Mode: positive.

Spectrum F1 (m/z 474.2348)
81.071	14 <C6H9+>
84.082	11 <C5H10N+>
87.044	8 <C4H7O2+>
89.060	3
94.961	2
99.045	13 <C5H7O2+>
102.092	10 <C5H12NO+>
115.040	5 <C5H7O3+>
123.117	45 <C9H15+>
133.088	3
134.061	2
140.069	7
159.031	3
159.067	14 <C10H9NO+•>
177.057	5
203.055	23 <C8H11O6+>
216.124	60 <C10H18NO4+>
217.130	11
219.768	3
220.085	4
232.935	3
260.113	100 <C11H18NO6+>
261.120	11
388.417	2
474.233	61 <C22H36NO10+ (precursor)>
Result: Tentative composition C22H36NO10+. Confidence 0.70. RT = 139 s

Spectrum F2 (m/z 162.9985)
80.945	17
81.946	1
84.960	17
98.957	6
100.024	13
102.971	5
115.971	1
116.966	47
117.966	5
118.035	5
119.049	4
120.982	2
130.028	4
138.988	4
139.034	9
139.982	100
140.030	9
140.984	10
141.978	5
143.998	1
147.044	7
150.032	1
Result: Reads as inorganic or metal-containing ion. Confidence 0.80. RT = 140 s

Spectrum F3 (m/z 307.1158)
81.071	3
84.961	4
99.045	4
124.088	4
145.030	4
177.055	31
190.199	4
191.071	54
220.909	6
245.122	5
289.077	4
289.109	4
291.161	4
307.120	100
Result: Fragments with one fitting formula: 99.045 C5H7O2+, 81.071 C6H9+. RT = 140 s

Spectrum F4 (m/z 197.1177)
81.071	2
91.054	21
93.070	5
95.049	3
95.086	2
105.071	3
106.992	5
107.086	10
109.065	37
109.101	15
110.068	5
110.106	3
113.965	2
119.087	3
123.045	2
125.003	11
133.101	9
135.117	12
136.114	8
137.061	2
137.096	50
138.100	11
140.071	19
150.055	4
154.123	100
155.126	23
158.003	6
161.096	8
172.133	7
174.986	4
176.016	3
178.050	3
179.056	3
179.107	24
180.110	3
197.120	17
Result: Likely formula C11H16O3 ([M+H]+, ion C11H17O3+). RT = 140 s

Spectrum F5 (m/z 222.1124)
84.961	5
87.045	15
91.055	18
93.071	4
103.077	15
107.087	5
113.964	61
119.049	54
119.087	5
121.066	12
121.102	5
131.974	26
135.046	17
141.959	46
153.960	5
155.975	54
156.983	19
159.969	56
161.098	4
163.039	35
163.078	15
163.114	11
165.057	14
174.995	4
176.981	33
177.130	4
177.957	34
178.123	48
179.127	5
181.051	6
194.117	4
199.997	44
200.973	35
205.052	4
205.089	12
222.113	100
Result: Tentative composition C12H16NO3+. Much of the strong signal is not assigned to this ion. RT = 140 s

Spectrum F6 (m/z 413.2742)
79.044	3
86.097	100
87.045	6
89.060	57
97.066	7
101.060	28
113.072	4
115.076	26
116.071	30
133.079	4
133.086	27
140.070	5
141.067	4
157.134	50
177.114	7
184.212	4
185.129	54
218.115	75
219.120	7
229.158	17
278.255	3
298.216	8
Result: Fragments with one fitting formula: 116.071 C5H10NO2+, 97.066 C6H9O+, 89.060 C4H9O2+, 87.045 C4H7O2+, 86.097 C5H12N+. RT = 141 s

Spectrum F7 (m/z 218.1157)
83.050	2 <C5H7O+ (loss of C6H10NNaO)>
89.061	1
101.060	2 <C5H9O2+ (loss of C6H8NNa)>
111.044	7 <C6H7O2+ (loss of C5H10NNa)>
112.048	2
127.077	1 <C7H11O2+ (loss of C4H6NNa)>
129.055	3 <C7H8NNa+•>
154.943	1
155.070	12
156.074	3
172.953	3
173.081	11 <C9H12NNaO+•>
174.085	3
176.974	1
190.965	1
194.943	2
197.015	1
199.097	2
201.058	1
218.115	100 <C11H17NNaO2+ (precursor)>
Result: Likely formula C11H17NO2 ([M+Na]+, ion C11H17NNaO2+). Confidence 0.78. RT = 141 s

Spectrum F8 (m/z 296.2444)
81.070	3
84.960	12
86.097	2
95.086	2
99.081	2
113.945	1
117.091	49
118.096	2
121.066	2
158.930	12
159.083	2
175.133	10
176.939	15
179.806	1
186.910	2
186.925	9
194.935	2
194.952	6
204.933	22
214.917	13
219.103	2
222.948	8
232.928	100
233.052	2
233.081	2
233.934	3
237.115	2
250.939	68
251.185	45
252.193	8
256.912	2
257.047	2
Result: Reads as inorganic or metal-containing ion. This scan alone may not settle the call. Confidence 0.61. RT = 142 s

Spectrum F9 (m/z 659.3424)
110.060	5 <C6H8NO+>
162.121	5
182.796	5
217.137	21
245.117	100 <C15H17O3+>
246.121	20
299.110	5
482.243	5
489.240	9 <C29H33N2O5+ (loss of C3H14N4O4)>
Result: Likely CC(NC(=O)C(N)C(C)C)C(=O)N1CCCC1C(=O)NC(Cc1ccccc1)C(=O)N1CCCC1C(=O)NC(CCC(=O)O)C(=O)O or a close isomer (C32H46N6O9, [M+H]+). Likely class: Carboxylic acids and derivatives. Confidence 0.77. RT = 142 s.
Possible structures for C32H46N6O9 [M+H]+ (probability): CC(NC(=O)C(N)C(C)C)C(=O)N1CCCC1C(=O)NC(Cc1ccccc1)C(=O)N1CCCC1C(=O)NC(CCC(=O)O)C(=O)O 0.77 | other 0.23

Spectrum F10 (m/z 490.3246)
84.082	2
87.045	14 <C4H7O2+>
89.060	92 <C4H9O2+>
90.064	4
123.118	7 <C9H15+>
129.151	2
131.072	4
133.086	55 <C6H13O3+>
134.090	3
136.076	16
140.069	3
159.067	3
160.070	2
177.112	18 <C8H17O4+>
216.123	22 <C10H18NO4+>
229.155	100
230.162	11
235.147	8 <C18H19+>
258.136	5
276.149	9
278.053	2
287.784	2
388.218	2
473.302	5
474.303	2
Result: Tentative composition C21H48NO11+. This scan alone may not settle the call. Confidence 0.80. RT = 142 s

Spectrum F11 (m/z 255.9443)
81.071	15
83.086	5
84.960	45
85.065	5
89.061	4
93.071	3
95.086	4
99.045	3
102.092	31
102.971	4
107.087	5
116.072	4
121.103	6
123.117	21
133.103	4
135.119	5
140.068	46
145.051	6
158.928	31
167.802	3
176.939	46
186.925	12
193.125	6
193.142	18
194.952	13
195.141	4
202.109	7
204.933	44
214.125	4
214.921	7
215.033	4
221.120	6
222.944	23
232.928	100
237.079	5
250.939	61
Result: Reads as inorganic or metal-containing ion. Confidence 0.80. RT = 143 s

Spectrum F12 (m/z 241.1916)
81.071	10 <C6H9+ (loss of C7H16N2O2)>
84.961	4
95.086	3
102.092	7 <C5H12NO+ (loss of C8H13NO)>
103.076	17 <C5H11O2+ (loss of C8H14N2)>
107.087	3
109.065	15 <C7H9O+ (loss of C6H16N2O)>
109.102	5 <C8H13+ (loss of C5H12N2O2)>
121.066	3
121.102	3
123.081	3
123.118	5
133.103	3
137.096	51 <C9H13O+ (loss of C4H12N2O)>
138.101	4
147.103	3
154.123	100 <C9H16NO+ (loss of C4H9NO)>
155.128	9
159.972	3
165.093	3
177.094	4
177.982	4
178.125	2
179.004	3
179.109	8
194.946	3
196.133	81 <C11H18NO2+ (loss of C2H7N)>
197.015	42
197.118	8
197.139	17
199.999	3
202.110	8
205.125	3
207.103	3
215.027	13
217.962	7
Result: Likely formula C13H21NO2 ([M+NH4]+, ion C13H25N2O2+). Confidence 0.79. RT = 144 s

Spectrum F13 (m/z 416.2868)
86.097	5
87.045	14 <C4H7O2+>
89.060	100 <C4H9O2+>
90.064	3
131.073	2
133.086	62 <C6H13O3+>
134.090	3
140.070	3
177.112	23 <C8H17O4+>
283.179	3
323.209	4
386.672	3
399.145	4
Result: Likely formula C18H38O9 ([M+NH4]+, ion C18H42NO9+). Likely class: Organooxygen compounds. Confidence 0.81. RT = 145 s.
Possible structures for C18H38O9 [M+NH4]+ (probability): 3,6,9,12,15,18,21,24-octaoxahexacosan-1-ol, CCOCCOCCOCCOCCOCCOCCOCCOCCO 0.41 | other 0.59

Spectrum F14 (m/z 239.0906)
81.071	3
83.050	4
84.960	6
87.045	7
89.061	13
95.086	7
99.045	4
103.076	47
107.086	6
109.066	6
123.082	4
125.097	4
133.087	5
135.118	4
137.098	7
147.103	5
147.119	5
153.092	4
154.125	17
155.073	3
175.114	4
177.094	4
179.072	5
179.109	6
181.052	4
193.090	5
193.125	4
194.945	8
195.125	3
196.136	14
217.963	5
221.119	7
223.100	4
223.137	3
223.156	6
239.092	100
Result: Fragments with one fitting formula: 123.082 C8H11O+, 109.066 C7H9O+, 107.086 C8H11+, 99.045 C5H7O2+, 95.086 C7H11+, 89.061 C4H9O2+, 87.045 C4H7O2+, 83.050 C5H7O+, 81.071 C6H9+. RT = 145 s

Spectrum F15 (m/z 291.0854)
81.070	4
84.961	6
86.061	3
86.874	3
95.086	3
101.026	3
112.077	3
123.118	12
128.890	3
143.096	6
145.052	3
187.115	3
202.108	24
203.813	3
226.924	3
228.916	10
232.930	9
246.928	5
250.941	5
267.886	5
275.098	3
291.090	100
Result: Fragments with one fitting formula: 123.118 C9H15+, 95.086 C7H11+, 86.061 C4H8NO+, 81.070 C6H9+. RT = 145 s

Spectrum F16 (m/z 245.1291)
84.960	2
86.097	7 <C5H12N+ (loss of C9H5NO2)>
98.060	20 <C5H8NO+ (loss of C9H9NO)>
99.064	1
105.034	1
119.087	1
120.081	100 <C8H10N+ (loss of C6H7NO2)>
121.086	10
123.083	1
124.087	33
125.061	1
131.050	3
145.103	1
154.074	14 <C7H10N2O2+•>
159.082	1
172.115	5
203.041	1
211.136	4
217.137	11
218.140	1
222.948	1
230.047	1
245.129	93 <C14H17N2O2+ (precursor)>
Result: Tentatively cyclo(L-Phe-D-Pro), O=C1NC(Cc2ccccc2)C(=O)N2CCCC12 or a related isomer (C14H16N2O2, [M+H]+). Likely class: Carboxylic acids and derivatives. Confidence 0.68. RT = 145 s.
Possible structures for C14H16N2O2 [M+H]+ (probability): cyclo(L-Phe-D-Pro), O=C1NC(Cc2ccccc2)C(=O)N2CCCC12 0.68 | other 0.32

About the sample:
Species: Zea mays
Acquired on: Q-Exactive
Study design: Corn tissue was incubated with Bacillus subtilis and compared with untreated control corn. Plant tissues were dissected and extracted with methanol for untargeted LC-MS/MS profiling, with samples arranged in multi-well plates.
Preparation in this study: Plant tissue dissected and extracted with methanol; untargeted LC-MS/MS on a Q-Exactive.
Material: corn plant tissue
Treatment: untreated control
Extract: methanol
Project: Corn-Bacillus Interaction V
Keywords: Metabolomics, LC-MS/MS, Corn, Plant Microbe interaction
